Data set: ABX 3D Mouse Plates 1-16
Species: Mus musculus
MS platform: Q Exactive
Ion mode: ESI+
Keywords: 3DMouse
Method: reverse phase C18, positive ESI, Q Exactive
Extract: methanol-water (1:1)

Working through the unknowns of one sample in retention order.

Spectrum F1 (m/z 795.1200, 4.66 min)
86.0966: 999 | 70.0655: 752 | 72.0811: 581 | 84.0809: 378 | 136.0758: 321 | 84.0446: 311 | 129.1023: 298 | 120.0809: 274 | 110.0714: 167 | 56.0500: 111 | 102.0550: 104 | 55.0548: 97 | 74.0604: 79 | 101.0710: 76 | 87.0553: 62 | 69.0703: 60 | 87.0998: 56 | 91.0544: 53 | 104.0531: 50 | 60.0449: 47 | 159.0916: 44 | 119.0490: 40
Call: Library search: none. Formula: undetermined. Fragments with one fitting formula: 136.0758 C8H10NO+, 129.1023 C6H13N2O+, 120.0809 C8H10N+, 110.0714 C5H8N3+, 102.0550 C4H8NO2+, 101.0710 C4H9N2O+, 91.0544 C7H7+, 87.0553 C3H7N2O+, 86.0966 C5H12N+, 84.0809 C5H10N+, 84.0446 C4H6NO+, 74.0604 C3H8NO+, 72.0811 C4H10N+, 70.0655 C4H8N+, 69.0703 C5H9+, 56.0500 C3H6N+, 55.0548 C4H7+. Possible markers: 136.0758 (tyrosine immonium), 120.0809 (phenylalanine immonium), 110.0714 (histidine immonium).

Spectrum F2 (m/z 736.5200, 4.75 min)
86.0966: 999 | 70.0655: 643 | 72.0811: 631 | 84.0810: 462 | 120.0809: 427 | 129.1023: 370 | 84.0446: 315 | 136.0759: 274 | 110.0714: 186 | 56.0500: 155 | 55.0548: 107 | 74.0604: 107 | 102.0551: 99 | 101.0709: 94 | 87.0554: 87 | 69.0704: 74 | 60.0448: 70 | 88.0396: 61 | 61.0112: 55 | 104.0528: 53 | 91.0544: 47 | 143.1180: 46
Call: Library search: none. Formula: undetermined. Fragments with one fitting formula: 136.0759 C8H10NO+, 129.1023 C6H13N2O+, 120.0809 C8H10N+, 110.0714 C5H8N3+, 102.0551 C4H8NO2+, 101.0709 C4H9N2O+, 88.0396 C3H6NO2+, 87.0554 C3H7N2O+, 86.0966 C5H12N+, 84.0810 C5H10N+, 84.0446 C4H6NO+, 74.0604 C3H8NO+, 72.0811 C4H10N+, 70.0655 C4H8N+, 69.0704 C5H9+, 60.0448 C2H6NO+, 56.0500 C3H6N+, 55.0548 C4H7+. Possible markers: 136.0759 (tyrosine immonium), 120.0809 (phenylalanine immonium), 110.0714 (histidine immonium).

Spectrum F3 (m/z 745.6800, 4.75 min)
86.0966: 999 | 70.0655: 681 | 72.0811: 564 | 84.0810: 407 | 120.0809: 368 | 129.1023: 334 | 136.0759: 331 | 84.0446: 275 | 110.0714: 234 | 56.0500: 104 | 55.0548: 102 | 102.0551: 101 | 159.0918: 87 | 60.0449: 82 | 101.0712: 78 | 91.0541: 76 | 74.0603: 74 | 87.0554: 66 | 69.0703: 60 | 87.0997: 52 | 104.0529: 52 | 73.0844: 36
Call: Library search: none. Tentative formulas, best first: C47H89N2O4+ (92% of fragment height). Fragments with one fitting formula: 159.0918 C10H11N2+, 136.0759 C8H10NO+, 129.1023 C6H13N2O+, 120.0809 C8H10N+, 110.0714 C5H8N3+, 102.0551 C4H8NO2+, 101.0712 C4H9N2O+, 91.0541 C7H7+, 87.0554 C3H7N2O+, 86.0966 C5H12N+, 84.0810 C5H10N+, 84.0446 C4H6NO+, 74.0603 C3H8NO+, 72.0811 C4H10N+, 70.0655 C4H8N+, 69.0703 C5H9+, 60.0449 C2H6NO+, 56.0500 C3H6N+, 55.0548 C4H7+. Possible markers: 136.0759 (tyrosine immonium), 120.0809 (phenylalanine immonium), 110.0714 (histidine immonium).

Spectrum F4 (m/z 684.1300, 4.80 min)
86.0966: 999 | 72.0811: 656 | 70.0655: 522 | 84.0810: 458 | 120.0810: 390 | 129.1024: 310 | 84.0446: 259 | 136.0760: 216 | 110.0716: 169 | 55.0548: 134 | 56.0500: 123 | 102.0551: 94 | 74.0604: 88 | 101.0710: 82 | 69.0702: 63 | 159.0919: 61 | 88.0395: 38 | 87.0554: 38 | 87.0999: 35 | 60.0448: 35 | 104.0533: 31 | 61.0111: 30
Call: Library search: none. Formula: undetermined. Fragments with one fitting formula: 159.0919 C10H11N2+, 136.0760 C8H10NO+, 129.1024 C6H13N2O+, 120.0810 C8H10N+, 110.0716 C5H8N3+, 102.0551 C4H8NO2+, 101.0710 C4H9N2O+, 86.0966 C5H12N+, 84.0810 C5H10N+, 84.0446 C4H6NO+, 74.0604 C3H8NO+, 72.0811 C4H10N+, 70.0655 C4H8N+, 69.0702 C5H9+, 56.0500 C3H6N+, 55.0548 C4H7+. Possible markers: 136.0760 (tyrosine immonium), 120.0810 (phenylalanine immonium), 110.0716 (histidine immonium).

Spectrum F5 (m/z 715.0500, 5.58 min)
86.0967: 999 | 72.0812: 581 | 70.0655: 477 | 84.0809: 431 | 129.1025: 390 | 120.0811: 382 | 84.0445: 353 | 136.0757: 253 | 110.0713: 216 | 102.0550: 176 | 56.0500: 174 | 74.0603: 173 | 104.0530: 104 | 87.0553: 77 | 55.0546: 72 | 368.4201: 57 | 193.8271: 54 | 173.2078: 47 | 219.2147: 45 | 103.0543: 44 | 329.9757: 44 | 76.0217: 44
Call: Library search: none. Formula: undetermined. Fragments with one fitting formula: 136.0757 C8H10NO+, 129.1025 C6H13N2O+, 120.0811 C8H10N+, 110.0713 C5H8N3+, 102.0550 C4H8NO2+, 87.0553 C3H7N2O+, 86.0967 C5H12N+, 84.0809 C5H10N+, 84.0445 C4H6NO+, 74.0603 C3H8NO+, 72.0812 C4H10N+, 70.0655 C4H8N+, 56.0500 C3H6N+, 55.0546 C4H7+. Possible markers: 136.0757 (tyrosine immonium), 120.0811 (phenylalanine immonium), 110.0713 (histidine immonium).
